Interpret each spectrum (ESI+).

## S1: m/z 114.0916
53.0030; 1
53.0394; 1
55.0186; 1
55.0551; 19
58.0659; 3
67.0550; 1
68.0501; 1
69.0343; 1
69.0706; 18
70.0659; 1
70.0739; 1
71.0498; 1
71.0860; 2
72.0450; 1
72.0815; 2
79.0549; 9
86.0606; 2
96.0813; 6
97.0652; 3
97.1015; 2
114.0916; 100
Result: Tentatively Caprolactam, OC1=NCCCCC1 (C6H11NO, [M+H]+). Observed at 1.8 min.
Fragment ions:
  53.0394: C4H5+ (C2H7NO lost)
  55.0186: C3H3O+ (C3H9N lost)
  55.0551: C4H7+ (C2H5NO lost)
  58.0659: C3H8N+ (C3H4O lost)
  67.0550: C5H7+ (CH5NO lost)
  69.0343: C4H5O+ (C2H7N lost)
  69.0706: C5H9+ (CH3NO lost)
  71.0498: C4H7O+ (C2H5N lost)
  71.0860: C5H11+ (HNCO lost)
  72.0815: C4H10N+ (C2H2O lost)
  79.0549: C6H7+ (H2O + NH3 lost)
  86.0606: C4H8NO+ (C2H4 lost)
  96.0813: C6H10N+ (H2O lost)
  97.0652: C6H9O+ (NH3 lost)
  114.0916: precursor
Possible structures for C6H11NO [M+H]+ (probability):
  0.54 Caprolactam, OC1=NCCCCC1
  0.07 Cyclohexanone oxime, ON=C1CCCCC1
  0.39 other

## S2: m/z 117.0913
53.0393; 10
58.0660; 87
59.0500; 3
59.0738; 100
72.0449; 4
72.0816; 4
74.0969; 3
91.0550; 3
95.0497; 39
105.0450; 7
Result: C6H13O2+; most likely C6H12O2 as [M+H]+. No structure assigned. Some main peaks are unassigned, so the spectrum may be mixed. Observed at 1.8 min.

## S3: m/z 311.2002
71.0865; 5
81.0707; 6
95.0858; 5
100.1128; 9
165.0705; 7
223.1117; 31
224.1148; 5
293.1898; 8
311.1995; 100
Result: [M+H]+ of C21H26O2; a weak lead is Cannabinol, CCCCCc1cc(O)c2c(c1)OC(C)(C)c1ccc(C)cc1-2 or something close to it. Observed at 1.8 min.
Fragment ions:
  71.0865: C5H11+
  81.0707: C6H9+
  95.0858: C7H11+
  165.0705: C13H9+
  223.1117: C16H15O+ (C5H12O lost)
  293.1898: C21H25O+ (H2O lost)
  311.1995: precursor
Possible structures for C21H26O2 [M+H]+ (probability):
  0.32 Cannabinol, CCCCCc1cc(O)c2c(c1)OC(C)(C)c1ccc(C)cc1-2
  0.68 other

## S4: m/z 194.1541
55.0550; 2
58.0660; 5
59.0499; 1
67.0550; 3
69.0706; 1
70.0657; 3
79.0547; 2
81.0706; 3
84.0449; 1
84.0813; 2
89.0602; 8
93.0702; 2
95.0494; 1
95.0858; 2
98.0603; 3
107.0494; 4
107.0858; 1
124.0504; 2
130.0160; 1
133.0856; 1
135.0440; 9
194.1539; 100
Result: Tentative composition C12H20NO+. This spectrum alone may not be enough to confirm it. Observed at 1.8 min.
Fragment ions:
  55.0550: C4H7+
  58.0660: C3H8N+
  59.0499: C3H7O+
  67.0550: C5H7+
  69.0706: C5H9+
  70.0657: C4H8N+
  79.0547: C6H7+
  81.0706: C6H9+
  84.0449: C4H6NO+
  84.0813: C5H10N+
  93.0702: C7H9+
  95.0494: C6H7O+ (C6H13N lost)
  95.0858: C7H11+ (C5H9NO lost)
  98.0603: C5H8NO+ (C7H12 lost)
  107.0494: C7H7O+ (C5H13N lost)
  107.0858: C8H11+ (C4H9NO lost)
  194.1539: precursor
Possible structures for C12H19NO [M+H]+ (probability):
  0.12 1-azatricyclo[7.3.1.05,13]tridecan-2-one, O=C1CCC2CCCC3CCCN1C32
  0.88 other

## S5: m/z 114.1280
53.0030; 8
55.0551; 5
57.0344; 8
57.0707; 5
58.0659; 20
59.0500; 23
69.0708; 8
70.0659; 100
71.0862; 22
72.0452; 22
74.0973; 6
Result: C7H16N+; most likely C7H15N as [M+H]+. No structure assigned. This scan alone may not settle the call. Observed at 1.8 min.
Fragment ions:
  55.0551: C4H7+ (C3H9N lost)
  57.0707: C4H9+ (C3H7N lost)
  58.0659: C3H8N+ (C4H8 lost)
  69.0708: C5H9+ (C2H7N lost)
  70.0659: C4H8N+ (C3H8 lost)
  71.0862: C5H11+ (C2H5N lost)
  74.0973: C4H12N+ (C3H4 lost)
Possible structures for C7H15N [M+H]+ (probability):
  0.11 Azocane, C1CCCNCCC1
  0.05 2,6-Dimethylpiperidine, CC1CCCC(C)N1
  0.04 2-ethylpiperidine, CCC1CCCCN1
  0.04 2,4-dimethylpiperidine, CC1CCNC(C)C1
  0.76 other

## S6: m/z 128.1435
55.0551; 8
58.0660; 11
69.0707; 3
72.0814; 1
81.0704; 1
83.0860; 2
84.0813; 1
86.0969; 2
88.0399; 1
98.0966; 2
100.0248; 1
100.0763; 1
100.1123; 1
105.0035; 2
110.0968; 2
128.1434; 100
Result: C8H18N+; most likely C8H17N as [M+H]+. No structure assigned. Observed at 1.9 min.
Fragment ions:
  55.0551: C4H7+ (C4H11N lost)
  58.0660: C3H8N+ (C5H10 lost)
  69.0707: C5H9+ (C3H9N lost)
  72.0814: C4H10N+ (C4H8 lost)
  83.0860: C6H11+ (C2H7N lost)
  84.0813: C5H10N+ (C3H8 lost)
  86.0969: C5H12N+ (C3H6 lost)
  98.0966: C6H12N+ (C2H6 lost)
  100.1123: C6H14N+ (C2H4 lost)
  128.1434: precursor
Possible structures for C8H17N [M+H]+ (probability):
  0.21 N-ethylhex-2-en-1-amine, CCCC=CCNCC
  0.05 N-Ethyl-hexahydro-1H-azepine, CCN1CCCCCC1
  0.03 N-Ethylcyclohexylamine, CCNC1CCCCC1
  0.71 other

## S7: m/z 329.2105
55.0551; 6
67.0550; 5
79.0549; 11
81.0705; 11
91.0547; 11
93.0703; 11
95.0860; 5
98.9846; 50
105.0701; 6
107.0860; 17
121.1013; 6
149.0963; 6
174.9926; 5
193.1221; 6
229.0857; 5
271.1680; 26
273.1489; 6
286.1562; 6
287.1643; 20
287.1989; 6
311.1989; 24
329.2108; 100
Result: C21H29O3+; most likely C21H28O3 as [M+H]+. No structure assigned. Class: Benzopyrans. Observed at 1.9 min.
Fragment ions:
  55.0551: C4H7+
  67.0550: C5H7+
  79.0549: C6H7+
  81.0705: C6H9+
  91.0547: C7H7+
  93.0703: C7H9+
  95.0860: C7H11+
  105.0701: C8H9+
  107.0860: C8H11+
  121.1013: C9H13+
  149.0963: C10H13O+
  193.1221: C12H17O2+
  229.0857: C14H13O3+
  273.1489: C17H21O3+ (C4H8 lost)
  286.1562: C18H22O3+•
  287.1643: C18H23O3+ (C3H6 lost)
  329.2108: precursor
Possible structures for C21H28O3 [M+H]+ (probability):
  0.11 CCCCCc1cc(O)c2c(c1)OC(C)(C)C1=C2CC(C)CC1=O
  0.05 CCCCCc1cc(O)c2c(c1)OC(C)(C)C1=C2C(=O)C(C)CC1
  0.84 other

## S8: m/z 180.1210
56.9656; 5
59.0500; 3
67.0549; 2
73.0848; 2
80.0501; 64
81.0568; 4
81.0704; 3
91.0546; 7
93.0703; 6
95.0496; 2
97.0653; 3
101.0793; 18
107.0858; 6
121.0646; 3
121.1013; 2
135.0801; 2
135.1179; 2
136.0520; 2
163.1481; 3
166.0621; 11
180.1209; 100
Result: Unassigned. Observed at 1.9 min.

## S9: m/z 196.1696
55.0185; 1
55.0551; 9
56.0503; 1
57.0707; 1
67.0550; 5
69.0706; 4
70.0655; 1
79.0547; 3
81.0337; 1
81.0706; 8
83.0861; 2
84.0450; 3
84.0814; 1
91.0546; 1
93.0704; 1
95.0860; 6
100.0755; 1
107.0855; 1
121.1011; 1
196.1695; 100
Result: C12H22NO+; most likely C12H21NO as [M+H]+. No structure assigned. Observed at 2.0 min.
Fragment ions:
  55.0185: C3H3O+
  55.0551: C4H7+
  56.0503: C3H6N+
  57.0707: C4H9+
  67.0550: C5H7+
  69.0706: C5H9+
  70.0655: C4H8N+
  79.0547: C6H7+
  81.0337: C5H5O+
  81.0706: C6H9+
  83.0861: C6H11+
  84.0450: C4H6NO+
  84.0814: C5H10N+
  91.0546: C7H7+
  93.0704: C7H9+
  95.0860: C7H11+
  100.0755: C5H10NO+ (C7H12 lost)
  107.0855: C8H11+ (C4H11NO lost)
  121.1011: C9H13+ (C3H9NO lost)
  196.1695: precursor
Possible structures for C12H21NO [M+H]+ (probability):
  0.17 5-[(E)-oct-1-enyl]pyrrolidin-2-one, CCCCCCC=CC1CCC(=O)N1
  0.83 other

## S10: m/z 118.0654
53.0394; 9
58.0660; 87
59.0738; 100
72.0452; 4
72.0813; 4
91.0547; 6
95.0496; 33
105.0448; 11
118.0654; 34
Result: Composition C8H8N+; not identified further. Observed at 2.0 min.

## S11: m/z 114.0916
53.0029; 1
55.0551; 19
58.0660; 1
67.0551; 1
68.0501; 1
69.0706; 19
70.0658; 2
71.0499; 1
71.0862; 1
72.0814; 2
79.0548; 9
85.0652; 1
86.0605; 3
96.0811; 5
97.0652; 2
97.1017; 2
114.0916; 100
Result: Tentatively Caprolactam, OC1=NCCCCC1 (C6H11NO, [M+H]+). Observed at 2.0 min.
Fragment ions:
  55.0551: C4H7+ (C2H5NO lost)
  58.0660: C3H8N+ (C3H4O lost)
  67.0551: C5H7+ (CH5NO lost)
  68.0501: C4H6N+ (C2H6O lost)
  69.0706: C5H9+ (CH3NO lost)
  70.0658: C4H8N+ (C2H4O lost)
  71.0499: C4H7O+ (C2H5N lost)
  71.0862: C5H11+ (HNCO lost)
  72.0814: C4H10N+ (C2H2O lost)
  79.0548: C6H7+ (H2O + NH3 lost)
  85.0652: C5H9O+ (CH3N lost)
  86.0605: C4H8NO+ (C2H4 lost)
  96.0811: C6H10N+ (H2O lost)
  97.0652: C6H9O+ (NH3 lost)
  114.0916: precursor
Possible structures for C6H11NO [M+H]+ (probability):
  0.54 Caprolactam, OC1=NCCCCC1
  0.07 Cyclohexanone oxime, ON=C1CCCCC1
  0.39 other

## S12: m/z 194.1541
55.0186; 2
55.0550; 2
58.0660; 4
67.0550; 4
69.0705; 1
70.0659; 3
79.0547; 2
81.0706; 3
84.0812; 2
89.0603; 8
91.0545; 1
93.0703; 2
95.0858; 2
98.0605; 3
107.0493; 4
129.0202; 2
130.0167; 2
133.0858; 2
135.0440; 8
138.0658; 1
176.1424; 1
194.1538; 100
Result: Tentative composition C12H20NO+. This spectrum alone may not be enough to confirm it. Observed at 2.0 min.
Fragment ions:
  55.0186: C3H3O+
  55.0550: C4H7+
  58.0660: C3H8N+
  67.0550: C5H7+
  69.0705: C5H9+
  70.0659: C4H8N+
  79.0547: C6H7+
  81.0706: C6H9+
  84.0812: C5H10N+
  91.0545: C7H7+
  93.0703: C7H9+
  95.0858: C7H11+ (C5H9NO lost)
  98.0605: C5H8NO+ (C7H12 lost)
  107.0493: C7H7O+ (C5H13N lost)
  194.1538: precursor
Possible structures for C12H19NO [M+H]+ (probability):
  0.12 1-azatricyclo[7.3.1.05,13]tridecan-2-one, O=C1CCC2CCCC3CCCN1C32
  0.88 other

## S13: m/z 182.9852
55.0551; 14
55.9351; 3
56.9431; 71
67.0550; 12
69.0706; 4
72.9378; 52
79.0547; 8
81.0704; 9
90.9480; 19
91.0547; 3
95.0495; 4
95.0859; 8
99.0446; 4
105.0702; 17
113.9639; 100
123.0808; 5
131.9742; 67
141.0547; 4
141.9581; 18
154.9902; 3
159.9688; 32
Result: Unassigned. Observed at 2.0 min.

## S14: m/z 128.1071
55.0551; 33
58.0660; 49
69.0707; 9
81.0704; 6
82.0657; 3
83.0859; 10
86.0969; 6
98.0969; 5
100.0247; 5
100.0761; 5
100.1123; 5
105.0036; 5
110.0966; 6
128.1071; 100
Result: C7H14NO+; most likely C7H13NO as [M+H]+. No structure assigned. Observed at 2.0 min.
Fragment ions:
  55.0551: C4H7+ (C3H7NO lost)
  58.0660: C3H8N+ (C4H6O lost)
  69.0707: C5H9+ (C2H5NO lost)
  81.0704: C6H9+ (CH5NO lost)
  82.0657: C5H8N+ (C2H6O lost)
  83.0859: C6H11+ (CH3NO lost)
  86.0969: C5H12N+ (C2H2O lost)
  98.0969: C6H12N+ (CH2O lost)
  100.0761: C5H10NO+ (C2H4 lost)
  100.1123: C6H14N+ (CO lost)
  110.0966: C7H12N+ (H2O lost)
  128.1071: precursor
Possible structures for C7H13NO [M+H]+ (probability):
  0.07 azepane-1-carbaldehyde, O=CN1CCCCCC1
  0.03 azocan-2-one, O=C1CCCCCCN1
  0.90 other

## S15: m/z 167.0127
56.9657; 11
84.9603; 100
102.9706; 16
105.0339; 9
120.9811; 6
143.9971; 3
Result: Reads as inorganic or metal-containing ion. Observed at 2.0 min.

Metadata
Species named by the depositors: Water
Sample: material: river water passive sampler extract; method: pre-defined method, reversed-phase LC-HRMS
